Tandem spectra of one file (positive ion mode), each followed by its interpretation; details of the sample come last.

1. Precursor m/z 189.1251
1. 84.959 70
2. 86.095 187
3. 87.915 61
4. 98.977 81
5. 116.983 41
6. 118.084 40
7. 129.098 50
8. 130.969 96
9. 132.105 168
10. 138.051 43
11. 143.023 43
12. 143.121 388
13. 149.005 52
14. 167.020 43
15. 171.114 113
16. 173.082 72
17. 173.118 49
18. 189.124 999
Losses from the precursor: H2O to 171.114, CH2O2 to 143.121. Composition C8H17N2O3+; not identified further. A better scan would help confirm this. Elutes at 0.9 min.

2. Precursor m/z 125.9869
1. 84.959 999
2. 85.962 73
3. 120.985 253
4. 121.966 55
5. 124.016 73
Reads as inorganic or metal-containing ion. (p = 0.65). Elutes at 1.1 min.

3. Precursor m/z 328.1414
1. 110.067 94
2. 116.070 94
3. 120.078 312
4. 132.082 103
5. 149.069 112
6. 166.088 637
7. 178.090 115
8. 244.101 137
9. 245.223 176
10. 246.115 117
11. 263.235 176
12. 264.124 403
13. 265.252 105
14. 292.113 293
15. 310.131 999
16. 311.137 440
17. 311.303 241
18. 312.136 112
Losses from the precursor: H2O to 310.131, C6H10O5 to 166.088. Tentative composition C15H22NO7+. (p = 0.57). Elutes at 0.9 min.

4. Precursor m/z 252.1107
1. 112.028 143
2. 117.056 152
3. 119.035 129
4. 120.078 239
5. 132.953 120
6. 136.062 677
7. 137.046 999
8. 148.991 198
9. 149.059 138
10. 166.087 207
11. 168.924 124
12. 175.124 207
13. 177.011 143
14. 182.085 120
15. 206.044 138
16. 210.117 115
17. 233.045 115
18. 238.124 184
C10H14N5O3+; most likely C10H13N5O3 as [M+H]+. No structure assigned. A better scan would help confirm this. (p = 0.84). Elutes at 1.1 min.
Candidates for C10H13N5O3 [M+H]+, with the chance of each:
- cordycepin, Nc1ncnc2c1ncn2C1OC(CO)CC1O (20%)
- 5'-deoxyadenosine, CC1OC(n2cnc3c(N)ncnc32)C(O)C1O (8%)
- Deoxyadenosine, Nc1ncnc2c1ncn2C1CC(O)C(CO)O1 (5%)
- Oxetanocin A, Nc1ncnc2c1ncn2C1OC(CO)C1CO (5%)
- something else (62%)

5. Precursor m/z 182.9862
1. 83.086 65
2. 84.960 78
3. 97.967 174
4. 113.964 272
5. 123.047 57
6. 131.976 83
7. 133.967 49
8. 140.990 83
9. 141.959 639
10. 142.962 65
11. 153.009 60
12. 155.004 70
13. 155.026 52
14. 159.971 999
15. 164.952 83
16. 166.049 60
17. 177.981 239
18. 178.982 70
Reads as inorganic or metal-containing ion. (p = 0.80). Elutes at 1.0 min.

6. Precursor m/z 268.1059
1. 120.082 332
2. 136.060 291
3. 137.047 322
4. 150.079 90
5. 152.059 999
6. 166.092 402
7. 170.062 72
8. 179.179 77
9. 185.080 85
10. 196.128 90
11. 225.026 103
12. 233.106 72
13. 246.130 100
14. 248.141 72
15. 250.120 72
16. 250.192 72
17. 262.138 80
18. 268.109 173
C10H14N5O4+; most likely C10H13N5O4 as [M+H]+. No structure assigned. A better scan would help confirm this. (p = 0.81). Elutes at 1.1 min.
Candidates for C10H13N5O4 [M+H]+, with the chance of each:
- Nc1nc(=O)c2ncn(C3OC(CO)CC3O)c2[nH]1 (12%)
- Oxetanocin G, N=c1nc(O)c2ncn(C3OC(CO)C3CO)c2[nH]1 (7%)
- Nc1[nH]c(=O)nc2c1ncn2C1OC(CO)CC1O (3%)
- something else (78%)

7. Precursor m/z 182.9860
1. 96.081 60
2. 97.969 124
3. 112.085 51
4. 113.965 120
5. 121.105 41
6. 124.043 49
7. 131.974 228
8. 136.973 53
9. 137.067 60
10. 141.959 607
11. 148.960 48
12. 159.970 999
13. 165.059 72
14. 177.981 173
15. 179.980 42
Reads as inorganic or metal-containing ion. (p = 0.80). Elutes at 0.9 min.

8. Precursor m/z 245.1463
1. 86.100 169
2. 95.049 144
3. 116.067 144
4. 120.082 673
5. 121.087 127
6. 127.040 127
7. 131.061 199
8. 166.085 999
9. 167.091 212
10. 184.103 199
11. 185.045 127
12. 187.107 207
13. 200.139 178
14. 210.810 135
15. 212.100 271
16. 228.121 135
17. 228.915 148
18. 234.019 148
Losses from the precursor: NH3 to 228.121. No confident formula. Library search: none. Elutes at 0.9 min.

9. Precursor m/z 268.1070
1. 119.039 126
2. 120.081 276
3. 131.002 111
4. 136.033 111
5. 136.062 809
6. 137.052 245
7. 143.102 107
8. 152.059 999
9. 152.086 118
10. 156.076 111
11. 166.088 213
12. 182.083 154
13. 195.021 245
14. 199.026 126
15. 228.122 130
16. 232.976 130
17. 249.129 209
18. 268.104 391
Low-mass fragments fit 120.081 C8H10N+. Possible markers: 120.081 (phenylalanine immonium). No confident formula. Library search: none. Elutes at 1.0 min.

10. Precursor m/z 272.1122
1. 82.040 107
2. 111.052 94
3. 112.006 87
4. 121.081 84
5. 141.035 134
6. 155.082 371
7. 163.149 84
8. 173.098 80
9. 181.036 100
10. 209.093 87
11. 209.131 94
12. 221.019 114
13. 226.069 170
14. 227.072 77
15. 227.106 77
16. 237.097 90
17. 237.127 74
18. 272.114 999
Low-mass fragments fit 82.040 C3H4N3+. No confident formula. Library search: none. Elutes at 1.0 min.

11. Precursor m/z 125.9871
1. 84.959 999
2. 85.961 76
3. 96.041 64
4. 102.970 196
Tentative composition C3H6Cl2N+. A better scan would help confirm this. Elutes at 1.0 min.

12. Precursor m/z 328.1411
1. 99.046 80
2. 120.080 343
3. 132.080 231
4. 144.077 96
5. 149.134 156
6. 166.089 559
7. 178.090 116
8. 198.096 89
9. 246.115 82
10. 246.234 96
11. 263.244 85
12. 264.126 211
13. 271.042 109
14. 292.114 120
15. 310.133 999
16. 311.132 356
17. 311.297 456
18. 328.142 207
Losses from the precursor: CH2O2 + H2O to 264.126, C6H10O5 to 166.089. Composition C15H22NO7+; not identified further. A better scan would help confirm this. Elutes at 0.9 min.

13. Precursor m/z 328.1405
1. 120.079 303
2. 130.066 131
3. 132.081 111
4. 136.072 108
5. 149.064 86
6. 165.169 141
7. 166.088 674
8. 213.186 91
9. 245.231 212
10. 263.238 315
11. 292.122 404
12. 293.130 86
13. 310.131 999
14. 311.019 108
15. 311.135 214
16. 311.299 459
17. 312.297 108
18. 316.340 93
Losses from the precursor: H2O to 310.131, C6H10O5 to 166.088. C15H22NO7+; most likely C15H21NO7 as [M+H]+. No structure assigned. A better scan would help confirm this. (p = 0.80). Elutes at 0.9 min.
Candidates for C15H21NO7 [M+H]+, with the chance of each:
- O=CC(NC(Cc1ccccc1)C(=O)O)C(O)C(O)C(O)CO (11%)
- something else (89%)

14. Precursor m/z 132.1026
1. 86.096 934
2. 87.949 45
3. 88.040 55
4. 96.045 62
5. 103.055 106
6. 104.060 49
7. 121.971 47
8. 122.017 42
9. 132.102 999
Losses from the precursor: CH2O2 to 86.096. [M+H]+ of C6H13NO2; a weak lead is Leucine, CC(C)CC(N)C(=O)O or something close to it. (p = 0.58). Elutes at 0.9 min.
Candidates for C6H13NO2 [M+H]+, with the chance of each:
- Leucine, CC(C)CC(N)C(=O)O (29%)
- Isoleucine, CCC(C)C(N)C(=O)O (5%)
- something else (66%)

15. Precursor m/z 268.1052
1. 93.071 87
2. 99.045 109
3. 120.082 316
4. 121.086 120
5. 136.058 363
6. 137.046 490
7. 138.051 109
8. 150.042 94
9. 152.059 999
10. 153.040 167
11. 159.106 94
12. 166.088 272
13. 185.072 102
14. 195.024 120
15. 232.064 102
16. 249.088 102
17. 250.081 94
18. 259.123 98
C10H14N5O4+; most likely C10H13N5O4 as [M+H]+. No structure assigned. (p = 0.76). Elutes at 1.0 min.
Candidates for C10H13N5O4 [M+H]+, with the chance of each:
- 5-[6-(hydroxyamino)purin-9-yl]-2-(hydroxymethyl)oxolan-3-ol, OCC1OC(n2cnc3c(NO)ncnc32)CC1O (32%)
- 2'-Deoxyguanosine, N=c1nc(O)c2ncn(C3CC(O)C(CO)O3)c2[nH]1 (12%)
- Nc1nc(=O)c2ncn(C3OC(CO)CC3O)c2[nH]1 (4%)
- something else (52%)

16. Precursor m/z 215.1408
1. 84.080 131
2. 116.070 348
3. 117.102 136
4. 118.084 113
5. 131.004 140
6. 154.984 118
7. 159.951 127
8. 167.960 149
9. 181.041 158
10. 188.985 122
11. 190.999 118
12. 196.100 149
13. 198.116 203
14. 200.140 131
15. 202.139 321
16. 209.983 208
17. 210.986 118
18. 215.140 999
Tentative composition C10H19N2O3+. A better scan would help confirm this. Much of the strong signal is not assigned to this ion. Elutes at 1.1 min.

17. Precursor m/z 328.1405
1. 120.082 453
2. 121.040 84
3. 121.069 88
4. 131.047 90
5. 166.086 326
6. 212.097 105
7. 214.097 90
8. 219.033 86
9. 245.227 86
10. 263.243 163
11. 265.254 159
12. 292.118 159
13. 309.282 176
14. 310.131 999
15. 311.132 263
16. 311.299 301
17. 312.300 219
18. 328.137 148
Losses from the precursor: H2O to 310.131. Composition C15H22NO7+; not identified further. A better scan would help confirm this. Elutes at 0.9 min.

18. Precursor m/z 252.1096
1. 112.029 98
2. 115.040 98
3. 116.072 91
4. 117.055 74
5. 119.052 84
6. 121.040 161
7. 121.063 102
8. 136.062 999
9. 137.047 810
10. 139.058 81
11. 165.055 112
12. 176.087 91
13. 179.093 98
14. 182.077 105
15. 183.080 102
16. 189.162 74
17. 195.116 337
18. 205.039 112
C10H14N5O3+; most likely C10H13N5O3 as [M+H]+. No structure assigned. A better scan would help confirm this. (p = 0.85). Elutes at 1.0 min.
Candidates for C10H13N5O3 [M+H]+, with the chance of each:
- cordycepin, Nc1ncnc2c1ncn2C1OC(CO)CC1O (21%)
- Oxetanocin A, Nc1ncnc2c1ncn2C1OC(CO)C1CO (4%)
- 5-(6-aminopurin-9-yl)-4-(hydroxymethyl)oxolan-3-ol, Nc1ncnc2c1ncn2C1OCC(O)C1CO (3%)
- something else (72%)

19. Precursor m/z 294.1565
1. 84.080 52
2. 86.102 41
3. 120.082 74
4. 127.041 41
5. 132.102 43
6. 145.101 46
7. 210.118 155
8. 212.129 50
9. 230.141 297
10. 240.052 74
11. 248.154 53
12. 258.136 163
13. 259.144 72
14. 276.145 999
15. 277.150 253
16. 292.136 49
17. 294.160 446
Losses from the precursor: 2 H2O to 258.136, CH2O2 + H2O to 230.141. C12H24NO7+; most likely C12H23NO7 as [M+H]+. No structure assigned. (p = 0.76). Elutes at 0.9 min.

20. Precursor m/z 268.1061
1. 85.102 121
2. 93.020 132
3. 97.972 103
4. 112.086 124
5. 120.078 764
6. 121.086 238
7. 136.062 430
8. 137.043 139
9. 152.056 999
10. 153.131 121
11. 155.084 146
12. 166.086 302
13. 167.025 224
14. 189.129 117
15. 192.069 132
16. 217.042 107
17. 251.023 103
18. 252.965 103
Composition C10H14N5O4+; not identified further. A better scan would help confirm this. Elutes at 1.0 min.

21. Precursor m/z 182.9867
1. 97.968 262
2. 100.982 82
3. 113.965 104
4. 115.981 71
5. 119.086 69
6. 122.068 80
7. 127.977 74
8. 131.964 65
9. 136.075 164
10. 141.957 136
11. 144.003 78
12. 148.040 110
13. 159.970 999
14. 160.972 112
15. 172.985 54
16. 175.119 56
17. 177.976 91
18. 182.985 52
Reads as inorganic or metal-containing ion. (p = 0.80). Elutes at 0.9 min.

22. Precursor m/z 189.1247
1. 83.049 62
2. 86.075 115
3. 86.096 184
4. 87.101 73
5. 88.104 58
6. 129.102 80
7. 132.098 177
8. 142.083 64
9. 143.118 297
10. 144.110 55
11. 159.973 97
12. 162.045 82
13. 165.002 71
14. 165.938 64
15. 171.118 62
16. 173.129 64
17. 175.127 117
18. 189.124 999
Losses from the precursor: CH2O2 to 143.118. C8H17N2O3+; most likely C8H16N2O3 as [M+H]+. No structure assigned. Elutes at 0.9 min.

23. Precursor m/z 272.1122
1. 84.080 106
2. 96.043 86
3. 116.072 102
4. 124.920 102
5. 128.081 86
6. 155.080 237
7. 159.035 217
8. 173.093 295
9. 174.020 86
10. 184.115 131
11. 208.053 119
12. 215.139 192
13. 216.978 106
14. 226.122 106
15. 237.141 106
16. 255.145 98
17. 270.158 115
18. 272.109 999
Low-mass fragments fit 116.072 C5H10NO2+. No confident formula. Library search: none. Elutes at 1.0 min.

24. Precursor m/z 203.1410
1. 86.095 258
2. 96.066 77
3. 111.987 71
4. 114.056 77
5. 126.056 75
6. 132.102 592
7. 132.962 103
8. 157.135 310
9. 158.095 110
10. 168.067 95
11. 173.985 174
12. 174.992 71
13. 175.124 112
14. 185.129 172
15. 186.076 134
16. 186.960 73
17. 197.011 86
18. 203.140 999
Composition C9H19N2O3+; not identified further. A better scan would help confirm this. Elutes at 0.8 min.

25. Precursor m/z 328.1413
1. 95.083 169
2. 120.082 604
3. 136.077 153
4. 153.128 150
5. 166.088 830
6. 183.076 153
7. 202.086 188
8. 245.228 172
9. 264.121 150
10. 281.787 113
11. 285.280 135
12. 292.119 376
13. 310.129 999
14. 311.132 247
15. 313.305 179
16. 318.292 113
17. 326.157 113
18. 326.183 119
Losses from the precursor: C6H10O5 to 166.088. C15H22NO7+; most likely C15H21NO7 as [M+H]+. No structure assigned. Class: Carboxylic acids and derivatives. A better scan would help confirm this. (p = 0.90). Elutes at 1.0 min.

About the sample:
Organism: Mus musculus
Instrument: maXis
Study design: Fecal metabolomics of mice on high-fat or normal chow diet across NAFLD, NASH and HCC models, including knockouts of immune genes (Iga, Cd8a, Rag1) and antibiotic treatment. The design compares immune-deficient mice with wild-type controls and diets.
Antibiotics: none
Extract: ethanol-water (9:1)
Time: 11 months
Strain: C57Bl/6
Treatment: high-fat diet
Method: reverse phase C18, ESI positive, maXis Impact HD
Material: feces
Health: NASH, obese, no b or t cells
Genotype: Rag1 knockout
Title: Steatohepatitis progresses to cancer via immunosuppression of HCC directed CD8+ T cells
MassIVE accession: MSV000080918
